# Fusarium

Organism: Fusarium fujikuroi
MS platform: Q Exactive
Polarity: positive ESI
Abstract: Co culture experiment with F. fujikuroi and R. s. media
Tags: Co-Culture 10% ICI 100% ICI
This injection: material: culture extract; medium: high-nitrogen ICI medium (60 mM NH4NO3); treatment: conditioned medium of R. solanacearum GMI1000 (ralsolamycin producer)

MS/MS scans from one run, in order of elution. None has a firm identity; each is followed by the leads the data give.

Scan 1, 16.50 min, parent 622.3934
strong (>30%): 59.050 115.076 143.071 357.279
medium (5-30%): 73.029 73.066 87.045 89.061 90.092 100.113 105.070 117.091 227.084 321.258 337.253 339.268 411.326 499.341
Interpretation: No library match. No formula scored well. Low-mass fragments fit 117.091 C6H13O2+, 115.076 C6H11O2+, 105.070 C8H9+, 100.113 C6H14N+, 90.092 C4H12NO+, 89.061 C4H9O2+, 87.045 C4H7O2+.

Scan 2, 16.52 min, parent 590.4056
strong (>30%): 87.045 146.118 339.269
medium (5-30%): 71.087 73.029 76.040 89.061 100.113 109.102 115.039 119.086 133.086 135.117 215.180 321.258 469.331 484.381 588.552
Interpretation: Likely formula C34H55NO7 ([M+H]+, ion C34H56NO7+). (p = 0.78).
Fragment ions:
71.087 C5H11+
73.029 C3H5O2+
76.040 C2H6NO2+
87.045 C4H7O2+
100.113 C6H14N+
109.102 C8H13+
115.039 C5H7O3+
119.086 C9H11+
135.117 C10H15+
146.118 C7H16NO2+
215.180 C16H23+
321.258 C24H33+
339.269 C24H35O+
484.381 C31H50NO3+

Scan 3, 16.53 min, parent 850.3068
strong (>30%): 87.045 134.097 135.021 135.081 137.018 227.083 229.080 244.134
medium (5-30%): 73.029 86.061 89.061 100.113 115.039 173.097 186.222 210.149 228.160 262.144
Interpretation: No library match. No formula scored well. Low-mass fragments fit 135.081 C9H11O+, 134.097 C9H12N+, 115.039 C5H7O3+, 100.113 C6H14N+, 89.061 C4H9O2+, 87.045 C4H7O2+, 86.061 C4H8NO+. Possible markers: 89.061 (polyethylene glycol unit).

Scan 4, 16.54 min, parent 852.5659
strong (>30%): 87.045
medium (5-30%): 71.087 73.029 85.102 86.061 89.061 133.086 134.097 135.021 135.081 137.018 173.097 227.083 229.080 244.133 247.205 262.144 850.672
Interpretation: Best ion formula, uncertain: C43H82NO15+. (p = 0.53).
Fragment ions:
71.087 C5H11+
73.029 C3H5O2+
85.102 C6H13+
87.045 C4H7O2+
89.061 C4H9O2+
133.086 C6H13O3+
135.081 C9H11O+
173.097 C12H13O+
244.133 C15H18NO2+
262.144 C15H20NO3+

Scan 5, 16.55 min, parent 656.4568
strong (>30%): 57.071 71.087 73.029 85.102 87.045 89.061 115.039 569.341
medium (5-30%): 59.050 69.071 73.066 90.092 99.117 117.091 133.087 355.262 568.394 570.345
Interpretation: Best ion formula, uncertain: C32H66NO12+. The call may need more than this one scan. (p = 0.55).
Fragment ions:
57.071 C4H9+
59.050 C3H7O+
69.071 C5H9+
71.087 C5H11+
73.029 C3H5O2+
73.066 C4H9O+
85.102 C6H13+
87.045 C4H7O2+
89.061 C4H9O2+
99.117 C7H15+
115.039 C5H7O3+
117.091 C6H13O2+
133.087 C6H13O3+

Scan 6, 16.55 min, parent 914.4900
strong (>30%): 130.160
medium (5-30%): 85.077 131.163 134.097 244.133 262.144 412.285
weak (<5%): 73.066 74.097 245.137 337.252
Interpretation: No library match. No formula scored well. Low-mass fragments fit 134.097 C9H12N+, 130.160 C8H20N+, 85.077 C4H9N2+.

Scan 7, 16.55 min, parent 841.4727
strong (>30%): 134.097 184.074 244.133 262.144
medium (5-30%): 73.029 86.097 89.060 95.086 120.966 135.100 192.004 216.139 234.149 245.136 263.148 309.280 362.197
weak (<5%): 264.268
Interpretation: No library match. No formula scored well. Low-mass fragments fit 134.097 C9H12N+, 95.086 C7H11+, 89.060 C4H9O2+, 86.097 C5H12N+.

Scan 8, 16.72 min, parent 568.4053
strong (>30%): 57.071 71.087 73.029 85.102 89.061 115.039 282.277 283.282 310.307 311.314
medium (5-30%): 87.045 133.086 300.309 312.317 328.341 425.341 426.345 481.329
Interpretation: Best ion formula, uncertain: C28H58NO10+. (p = 0.58).
Fragment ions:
57.071 C4H9+
71.087 C5H11+
73.029 C3H5O2+
85.102 C6H13+
87.045 C4H7O2+
89.061 C4H9O2+
115.039 C5H7O3+
133.086 C6H13O3+

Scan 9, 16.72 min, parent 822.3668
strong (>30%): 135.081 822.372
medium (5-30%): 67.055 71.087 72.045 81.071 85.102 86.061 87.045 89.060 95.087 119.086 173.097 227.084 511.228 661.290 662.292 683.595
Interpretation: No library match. No formula scored well. Low-mass fragments fit 135.081 C9H11O+, 119.086 C9H11+, 89.060 C4H9O2+, 87.045 C4H7O2+, 86.061 C4H8NO+, 85.102 C6H13+, 81.071 C6H9+, 72.045 C3H6NO+. Possible markers: 89.060 (polyethylene glycol unit).

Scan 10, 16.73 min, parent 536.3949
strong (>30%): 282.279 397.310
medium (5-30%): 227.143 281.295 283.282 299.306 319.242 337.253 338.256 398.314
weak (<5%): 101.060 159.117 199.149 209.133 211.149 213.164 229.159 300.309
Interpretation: Composition C31H54NO6+; not identified further. A better scan would help confirm this. Some main peaks are unassigned, so the spectrum may be mixed.

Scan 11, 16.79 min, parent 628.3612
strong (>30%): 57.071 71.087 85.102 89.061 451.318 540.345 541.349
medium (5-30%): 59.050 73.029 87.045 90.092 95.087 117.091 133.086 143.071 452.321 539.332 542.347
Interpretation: Likely formula C34H55NO7 ([M+K]+, ion C34H55KNO7+). Another ion of the same compound would help confirm this. (p = 0.72).
Fragment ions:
57.071 C4H9+
59.050 C3H7O+
71.087 C5H11+
73.029 C3H5O2+
85.102 C6H13+
87.045 C4H7O2+
90.092 C4H12NO+
95.087 C7H11+
117.091 C6H13O2+
451.318 C25H48KO4+

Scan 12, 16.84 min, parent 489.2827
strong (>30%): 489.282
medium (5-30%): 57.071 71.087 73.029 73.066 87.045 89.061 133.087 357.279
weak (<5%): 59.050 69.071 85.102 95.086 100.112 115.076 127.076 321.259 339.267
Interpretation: Best ion formula, uncertain: C26H42NaO7+. (p = 0.58).
Fragment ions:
57.071 C4H9+
59.050 C3H7O+
69.071 C5H9+
71.087 C5H11+
73.029 C3H5O2+
73.066 C4H9O+
85.102 C6H13+
87.045 C4H7O2+
95.086 C7H11+
115.076 C6H11O2+
127.076 C7H11O2+
321.259 C24H33+
339.267 C22H36NaO+
489.282 C26H42NaO7+ precursor

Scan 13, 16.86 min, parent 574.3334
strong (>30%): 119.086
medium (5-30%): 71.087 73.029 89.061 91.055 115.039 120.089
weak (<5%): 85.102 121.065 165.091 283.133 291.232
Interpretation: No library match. No formula scored well. Low-mass fragments fit 119.086 C9H11+, 115.039 C5H7O3+, 91.055 C7H7+, 89.061 C4H9O2+.

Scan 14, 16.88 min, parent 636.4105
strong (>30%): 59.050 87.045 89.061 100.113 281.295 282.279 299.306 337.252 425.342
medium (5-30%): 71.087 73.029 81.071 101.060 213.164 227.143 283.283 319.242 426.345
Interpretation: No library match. No formula scored well. Low-mass fragments fit 101.060 C5H9O2+, 100.113 C6H14N+, 89.061 C4H9O2+, 87.045 C4H7O2+, 81.071 C6H9+. Possible markers: 89.061 (polyethylene glycol unit).

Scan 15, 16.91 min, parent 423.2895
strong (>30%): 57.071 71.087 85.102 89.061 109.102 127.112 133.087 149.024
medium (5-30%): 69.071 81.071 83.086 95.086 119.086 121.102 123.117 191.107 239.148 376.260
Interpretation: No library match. No formula scored well. Low-mass fragments fit 133.087 C6H13O3+, 127.112 C8H15O+, 123.117 C9H15+, 121.102 C9H13+, 119.086 C9H11+, 109.102 C8H13+, 95.086 C7H11+, 89.061 C4H9O2+, 85.102 C6H13+, 83.086 C6H11+, 81.071 C6H9+. Possible markers: 133.087 (polyethylene glycol unit), 89.061 (polyethylene glycol unit).

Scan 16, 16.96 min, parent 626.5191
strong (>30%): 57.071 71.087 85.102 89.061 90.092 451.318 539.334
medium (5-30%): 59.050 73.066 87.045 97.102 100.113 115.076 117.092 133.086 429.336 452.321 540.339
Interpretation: Composition C33H72NO9+; not identified further. Likely class: Organooxygen compounds. (p = 0.96).
Fragment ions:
57.071 C4H9+
59.050 C3H7O+
71.087 C5H11+
73.066 C4H9O+
85.102 C6H13+
87.045 C4H7O2+
97.102 C7H13+
115.076 C6H11O2+
117.092 C6H13O2+

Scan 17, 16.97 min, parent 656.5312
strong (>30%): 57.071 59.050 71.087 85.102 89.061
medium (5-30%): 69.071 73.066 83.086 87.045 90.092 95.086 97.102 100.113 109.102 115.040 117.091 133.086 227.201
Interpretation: [M+NH4]+ of C34H70O10; a weak lead is CCCCCCCCCCCCCCOCC(C)OCC(C)OCCOCCOCCOCCOCCOCCOCCO or something close to it. Likely class: Organooxygen compounds. (p = 0.51).
Fragment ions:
57.071 C4H9+
59.050 C3H7O+
69.071 C5H9+
71.087 C5H11+
73.066 C4H9O+
83.086 C6H11+
85.102 C6H13+
87.045 C4H7O2+
95.086 C7H11+
97.102 C7H13+
109.102 C8H13+
115.040 C5H7O3+
117.091 C6H13O2+
227.201 C14H27O2+
Candidates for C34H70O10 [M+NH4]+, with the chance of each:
CCCCCCCCCCCCOCC(C)OCC(C)OCC(C)OCC(C)OCCOCCOCCOCCOCCO 10%
CCCCCCCCCCCCCCCCOCCOCCOCCOCCOCCOCCOCCOCCOCCO 10%
CCCCCCCCCCCCCCOCC(C)OCC(C)OCCOCCOCCOCCOCCOCCOCCO 5%
something else 75%
